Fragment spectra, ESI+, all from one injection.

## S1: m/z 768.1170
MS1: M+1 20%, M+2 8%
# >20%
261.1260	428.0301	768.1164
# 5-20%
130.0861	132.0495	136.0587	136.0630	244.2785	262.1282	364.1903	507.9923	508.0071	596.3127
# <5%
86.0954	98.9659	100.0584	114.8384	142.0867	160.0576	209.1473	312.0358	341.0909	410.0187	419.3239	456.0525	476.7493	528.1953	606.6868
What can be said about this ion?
Likely Coenzyme a, CC(C)(COP(=O)(O)OP(=O)(O)OCC1OC(n2cnc3c(N)ncnc32)C(O)C1OP(=O)(O)O)C(O)C(=O)NCCC(=O)NCCS (C21H36N7O16P3S, [M+H]+). It comes off at 9.4 min. Collision energy 15.
Possible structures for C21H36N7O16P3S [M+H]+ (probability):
  Coenzyme a, CC(C)(COP(=O)(O)OP(=O)(O)OCC1OC(n2cnc3c(N)ncnc32)C(O)C1OP(=O)(O)O)C(O)C(=O)NCCC(=O)NCCS 0.77
  CC(C)(COP(=O)(O)OP(=O)(O)OCC1OC(n2cnc3c(N)ncnc32)C(OP(=O)(O)O)C1O)C(O)C(=O)NCCC(=O)NCCS 0.11
  CC(C)(COP(=O)(OCC1OC(n2cnc3c(N)ncnc32)C(O)C1OP(=O)(O)O)OP(=O)(O)O)C(O)C(=O)NCCC(=O)NCCS 0.06
  CC(C)(CC(O)C(=O)NCCC(=O)NCCS)OP(=O)(O)OP(=O)(O)OCC1OC(n2cnc3c(N)ncnc32)C(O)C1OP(=O)(O)O 0.04
  something else 0.02
Peaks:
  m/z 86.0954 C5H12N+
  m/z 130.0861 C6H12NO2+
  m/z 136.0587 C4H10NO4+
  m/z 142.0867 C7H12NO2+
  m/z 768.1164 C21H37N7O16P3S+ (precursor)

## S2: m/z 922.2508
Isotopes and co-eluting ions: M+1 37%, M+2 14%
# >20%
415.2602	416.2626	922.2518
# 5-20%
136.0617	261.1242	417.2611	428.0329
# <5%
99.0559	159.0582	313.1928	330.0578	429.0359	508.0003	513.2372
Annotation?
[M+H]+ of C31H54N7O17P3S; best candidate, uncertain: decanoyl-CoA, CCCCCCCCCC(=O)SCCNC(=O)CCNC(=O)C(O)C(C)(C)COP(=O)(O)OP(=O)(O)OCC1OC(n2cnc3c(N)ncnc32)C(O)C1OP(=O)(O)O. It comes off at 9.4 min. Collision energy 15.
Possible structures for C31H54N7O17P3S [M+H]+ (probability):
  decanoyl-CoA, CCCCCCCCCC(=O)SCCNC(=O)CCNC(=O)C(O)C(C)(C)COP(=O)(O)OP(=O)(O)OCC1OC(n2cnc3c(N)ncnc32)C(O)C1OP(=O)(O)O 0.54
  CCC(C)CCCCCC(=O)SCCNC(=O)CCNC(=O)C(O)C(C)(C)COP(=O)(O)OP(=O)(O)OCC1OC(n2cnc3c(N)ncnc32)C(O)C1OP(=O)(O)O 0.06
  CC(C)CCCCCCC(=O)SCCNC(=O)CCNC(=O)C(O)C(C)(C)COP(=O)(O)OP(=O)(O)OCC1OC(n2cnc3c(N)ncnc32)C(O)C1OP(=O)(O)O 0.06
  CCCCCC(C)CCC(=O)SCCNC(=O)CCNC(=O)C(O)C(C)(C)COP(=O)(O)OP(=O)(O)OCC1OC(n2cnc3c(N)ncnc32)C(O)C1OP(=O)(O)O 0.06
  CCCC(C)CCCCC(=O)SCCNC(=O)CCNC(=O)C(O)C(C)(C)COP(=O)(O)OP(=O)(O)OCC1OC(n2cnc3c(N)ncnc32)C(O)C1OP(=O)(O)O 0.05
  something else 0.23

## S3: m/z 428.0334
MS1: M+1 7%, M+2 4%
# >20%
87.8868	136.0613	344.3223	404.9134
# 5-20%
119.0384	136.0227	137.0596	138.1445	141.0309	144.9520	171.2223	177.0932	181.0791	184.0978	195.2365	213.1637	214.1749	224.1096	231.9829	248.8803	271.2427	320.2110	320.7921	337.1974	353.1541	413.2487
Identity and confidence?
Best ion formula, uncertain: C10H16N5O10P2+. It comes off at 9.4 min. Collision energy 15.
Possible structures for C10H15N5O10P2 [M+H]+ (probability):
  Adenosine 5'-diphosphate, Nc1ncnc2c1ncn2C1OC(COP(=O)(O)OP(=O)(O)O)C(O)C1O 0.14
  adenosine-2'-5'-diphosphate, Nc1ncnc2c1ncn2C1OC(COP(=O)(O)O)C(O)C1OP(=O)(O)O 0.03
  something else 0.83
Peaks:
  m/z 136.0227 C3H6NO5+

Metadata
MS platform: Waters SYNAPT G2-S
